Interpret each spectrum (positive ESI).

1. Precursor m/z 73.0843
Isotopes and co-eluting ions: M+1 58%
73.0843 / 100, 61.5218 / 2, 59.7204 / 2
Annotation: Ion formula C4H10N+; adduct and structure open. The selected precursor is its M+1 isotope peak. RT = 12.6 min CE 30.

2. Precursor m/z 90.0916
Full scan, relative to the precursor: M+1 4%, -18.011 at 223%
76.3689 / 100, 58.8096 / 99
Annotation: Ion formula C4H12NO+; adduct and structure open. This scan alone may not settle the call. RT = 12.6 min CE 30.

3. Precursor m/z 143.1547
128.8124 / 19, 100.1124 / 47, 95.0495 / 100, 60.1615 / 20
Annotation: C8H19N2+; most likely C8H18N2 as [M+H]+. No structure assigned. Some main peaks are unassigned, so the spectrum may be mixed. RT = 12.6 min CE 30.

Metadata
Instrument: Thermo Q Exactive Plus Orbitrap
Method: HILIC, positive mode
Run type: pooled QC
This injection: material: Jejunum
Dataset: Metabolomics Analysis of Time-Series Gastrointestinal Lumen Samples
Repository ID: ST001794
